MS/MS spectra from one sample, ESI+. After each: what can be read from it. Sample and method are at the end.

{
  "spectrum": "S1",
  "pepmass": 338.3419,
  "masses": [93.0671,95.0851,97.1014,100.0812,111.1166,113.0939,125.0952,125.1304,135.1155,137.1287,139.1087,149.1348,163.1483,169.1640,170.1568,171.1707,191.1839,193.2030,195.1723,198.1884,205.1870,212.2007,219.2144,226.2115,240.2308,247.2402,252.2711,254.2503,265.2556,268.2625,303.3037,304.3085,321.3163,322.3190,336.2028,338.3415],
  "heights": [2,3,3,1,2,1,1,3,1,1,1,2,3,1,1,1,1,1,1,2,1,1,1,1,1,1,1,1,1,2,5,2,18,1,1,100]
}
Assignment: Tentatively the lipid FA 22:1 amide (C22H43NO, [M+H]+). (p = 0.58). RT 8.3 min.
Assigned peaks: 338.3415 C22H44NO+ precursor; 321.3163 C22H41O+ (NH3 lost); 303.3037 C22H39+ (H2O + NH3 lost); 268.2625 C17H34NO+ (C5H10 lost); 240.2308 C15H30NO+ (C7H14 lost); 212.2007 C13H26NO+; 163.1483 C12H19+; 135.1155 C10H15+; 125.0952 C8H13O+; 111.1166 C8H15+; 97.1014 C7H13+; 95.0851 C7H11+

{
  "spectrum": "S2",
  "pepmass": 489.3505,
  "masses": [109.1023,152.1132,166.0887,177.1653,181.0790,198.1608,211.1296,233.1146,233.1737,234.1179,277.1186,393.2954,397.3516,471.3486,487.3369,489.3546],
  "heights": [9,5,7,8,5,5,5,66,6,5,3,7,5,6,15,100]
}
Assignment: C28H50NaO5+; most likely C28H50O5 as [M+Na]+. No structure assigned. This scan alone may not settle the call. (p = 0.76). RT 8.2 min.
Assigned peaks: 489.3546 C28H50NaO5+ precursor; 393.2954 C22H42NaO4+ (C6H8O lost); 233.1737 C12H25O4+; 233.1146 C12H18NaO3+; 211.1296 C10H20NaO3+; 109.1023 C8H13+

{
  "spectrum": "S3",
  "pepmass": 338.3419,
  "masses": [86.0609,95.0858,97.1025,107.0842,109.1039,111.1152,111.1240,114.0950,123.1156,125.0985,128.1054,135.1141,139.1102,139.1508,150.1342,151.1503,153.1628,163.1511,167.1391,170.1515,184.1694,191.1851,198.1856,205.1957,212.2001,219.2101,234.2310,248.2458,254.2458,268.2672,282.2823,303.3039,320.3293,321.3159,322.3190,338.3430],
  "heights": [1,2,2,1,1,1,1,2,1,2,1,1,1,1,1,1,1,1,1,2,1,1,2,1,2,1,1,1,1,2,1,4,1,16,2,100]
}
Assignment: Tentatively the lipid FA 22:1 amide (C22H43NO, [M+H]+). (p = 0.58). RT 8.3 min.
Assigned peaks: 338.3430 C22H44NO+ precursor; 321.3159 C22H41O+ (NH3 lost); 320.3293 C22H42N+ (H2O lost); 303.3039 C22H39+ (H2O + NH3 lost); 254.2458 C16H32NO+ (C6H12 lost); 212.2001 C13H26NO+; 198.1856 C12H24NO+; 184.1694 C11H22NO+; 153.1628 C11H21+; 123.1156 C9H15+; 107.0842 C8H11+; 95.0858 C7H11+; 86.0609 C4H8NO+

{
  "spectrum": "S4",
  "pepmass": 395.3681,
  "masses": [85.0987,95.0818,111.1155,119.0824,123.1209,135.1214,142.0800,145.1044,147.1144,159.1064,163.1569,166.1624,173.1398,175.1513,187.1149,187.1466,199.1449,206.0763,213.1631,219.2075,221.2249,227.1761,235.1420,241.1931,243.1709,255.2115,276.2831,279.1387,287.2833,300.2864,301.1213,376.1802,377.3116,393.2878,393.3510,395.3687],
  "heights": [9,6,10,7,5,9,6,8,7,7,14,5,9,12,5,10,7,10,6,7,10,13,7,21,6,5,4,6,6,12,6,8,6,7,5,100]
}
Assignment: Ion formula probably C29H47+. This scan alone may not settle the call. RT 8.3 min.

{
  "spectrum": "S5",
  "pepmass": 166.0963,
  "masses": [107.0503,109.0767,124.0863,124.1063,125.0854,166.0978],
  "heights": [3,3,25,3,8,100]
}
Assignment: Ion formula probably C8H12N3O+. This scan alone may not settle the call. (p = 0.63). RT 8.6 min.
Ranked candidates for C8H11N3O [M+H]+: N-(4,6-dimethylpyrimidin-2-yl)acetamide, CC(=O)Nc1nc(C)cc(C)n1 (0.10); other (0.90)
Assigned peaks: 166.0978 C8H12N3O+ precursor; 124.0863 C6H10N3+ (C2H2O lost); 109.0767 C6H9N2+ (C2H3NO lost); 107.0503 C7H7O+ (CH5N3 lost)

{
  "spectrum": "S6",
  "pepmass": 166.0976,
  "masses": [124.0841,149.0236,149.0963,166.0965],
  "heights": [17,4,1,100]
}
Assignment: Ion formula probably C8H12N3O+. This scan alone may not settle the call. RT 8.2 min.

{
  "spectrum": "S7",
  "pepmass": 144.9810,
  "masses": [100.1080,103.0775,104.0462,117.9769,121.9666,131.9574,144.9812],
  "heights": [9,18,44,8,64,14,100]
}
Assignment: Ion formula probably C2H7ClO3P+. This scan alone may not settle the call. Some main peaks are unassigned, so the spectrum may be mixed. RT 8.7 min.

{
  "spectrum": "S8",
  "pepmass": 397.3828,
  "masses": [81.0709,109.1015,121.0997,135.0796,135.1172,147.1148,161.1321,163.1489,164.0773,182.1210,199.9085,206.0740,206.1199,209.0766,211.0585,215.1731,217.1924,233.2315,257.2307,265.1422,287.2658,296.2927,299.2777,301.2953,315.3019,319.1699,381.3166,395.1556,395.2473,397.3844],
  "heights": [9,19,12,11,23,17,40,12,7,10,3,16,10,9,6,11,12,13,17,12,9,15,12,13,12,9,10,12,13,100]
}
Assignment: Composition C29H49+; not identified further. Some main peaks are unassigned, so the spectrum may be mixed. RT 8.2 min.

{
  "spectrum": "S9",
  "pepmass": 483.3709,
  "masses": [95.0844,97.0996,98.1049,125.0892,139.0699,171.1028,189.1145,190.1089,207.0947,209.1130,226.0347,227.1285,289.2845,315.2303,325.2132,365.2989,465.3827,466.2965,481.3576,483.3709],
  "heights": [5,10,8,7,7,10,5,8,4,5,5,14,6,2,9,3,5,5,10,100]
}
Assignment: Ion formula probably C28H51O6+. Possibly formed in the source. RT 7.7 min.

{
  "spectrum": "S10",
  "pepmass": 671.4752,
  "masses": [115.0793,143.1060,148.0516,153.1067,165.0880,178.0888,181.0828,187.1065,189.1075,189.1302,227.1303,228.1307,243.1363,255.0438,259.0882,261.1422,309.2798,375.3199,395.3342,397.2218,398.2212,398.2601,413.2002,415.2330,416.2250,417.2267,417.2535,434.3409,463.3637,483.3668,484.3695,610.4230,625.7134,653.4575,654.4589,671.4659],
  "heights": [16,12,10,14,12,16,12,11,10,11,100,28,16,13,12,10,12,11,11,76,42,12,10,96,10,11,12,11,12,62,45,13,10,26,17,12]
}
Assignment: Composition C37H67O10+; not identified further. This scan alone may not settle the call. RT 8.0 min.

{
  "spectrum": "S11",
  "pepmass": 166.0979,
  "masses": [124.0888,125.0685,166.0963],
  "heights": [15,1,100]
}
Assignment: C8H12N3O+; most likely C8H11N3O as [M+H]+. No structure assigned. RT 8.5 min.

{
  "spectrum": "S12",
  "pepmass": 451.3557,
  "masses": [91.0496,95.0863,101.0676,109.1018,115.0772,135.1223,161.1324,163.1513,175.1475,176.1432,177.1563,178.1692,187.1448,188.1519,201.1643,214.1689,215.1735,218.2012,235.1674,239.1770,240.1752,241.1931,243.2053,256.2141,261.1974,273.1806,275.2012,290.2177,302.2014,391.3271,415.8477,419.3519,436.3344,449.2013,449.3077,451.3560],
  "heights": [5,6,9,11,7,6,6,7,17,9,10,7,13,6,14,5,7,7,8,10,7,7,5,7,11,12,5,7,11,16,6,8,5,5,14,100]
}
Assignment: Composition C31H47O2+; not identified further. This scan alone may not settle the call. RT 7.9 min.

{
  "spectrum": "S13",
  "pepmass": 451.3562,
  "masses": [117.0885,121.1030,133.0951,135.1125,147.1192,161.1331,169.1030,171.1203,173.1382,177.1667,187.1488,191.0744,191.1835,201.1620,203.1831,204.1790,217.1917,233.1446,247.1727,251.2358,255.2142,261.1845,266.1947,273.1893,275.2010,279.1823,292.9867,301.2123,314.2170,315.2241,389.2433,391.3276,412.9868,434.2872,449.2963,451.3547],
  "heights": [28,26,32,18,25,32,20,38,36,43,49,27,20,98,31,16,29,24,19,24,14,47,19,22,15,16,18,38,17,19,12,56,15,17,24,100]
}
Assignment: Composition C31H47O2+; not identified further. Some main peaks are unassigned, so the spectrum may be mixed. RT 7.9 min.

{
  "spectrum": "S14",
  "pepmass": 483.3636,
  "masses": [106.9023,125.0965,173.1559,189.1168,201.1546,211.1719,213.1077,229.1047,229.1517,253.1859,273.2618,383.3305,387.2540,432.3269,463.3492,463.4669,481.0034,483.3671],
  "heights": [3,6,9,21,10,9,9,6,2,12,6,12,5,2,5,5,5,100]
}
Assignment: Ion formula probably C28H51O6+. Possibly formed in the source. RT 7.7 min.

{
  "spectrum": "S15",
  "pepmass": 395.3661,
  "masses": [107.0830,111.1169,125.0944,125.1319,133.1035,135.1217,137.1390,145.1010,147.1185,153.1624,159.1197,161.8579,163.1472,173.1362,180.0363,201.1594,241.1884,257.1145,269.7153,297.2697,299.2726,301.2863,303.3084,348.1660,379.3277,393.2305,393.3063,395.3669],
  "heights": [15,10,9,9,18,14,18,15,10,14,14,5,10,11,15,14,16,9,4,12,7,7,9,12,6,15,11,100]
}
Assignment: Ion formula probably C29H47+. This scan alone may not settle the call. Some main peaks are unassigned, so the spectrum may be mixed. RT 8.3 min.

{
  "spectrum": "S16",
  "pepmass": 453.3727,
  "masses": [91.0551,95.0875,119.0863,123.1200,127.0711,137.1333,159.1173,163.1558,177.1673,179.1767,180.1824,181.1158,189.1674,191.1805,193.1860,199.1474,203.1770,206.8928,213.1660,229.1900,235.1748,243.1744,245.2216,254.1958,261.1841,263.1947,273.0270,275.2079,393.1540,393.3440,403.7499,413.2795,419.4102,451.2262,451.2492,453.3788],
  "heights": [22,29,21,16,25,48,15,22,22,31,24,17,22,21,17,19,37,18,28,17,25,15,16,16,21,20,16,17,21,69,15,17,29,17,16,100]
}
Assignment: Small ions: 163.1558 C6H19N4O+, 159.1173 C12H15+, 137.1333 C10H17+, 119.0863 C9H11+, 91.0551 C7H7+. RT 8.7 min.

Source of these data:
Organism: Homo sapiens
Acquired on: maXis
Preparation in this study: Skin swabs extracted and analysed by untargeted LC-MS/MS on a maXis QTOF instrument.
Clinical group: healthy
Material: skin swab
Study: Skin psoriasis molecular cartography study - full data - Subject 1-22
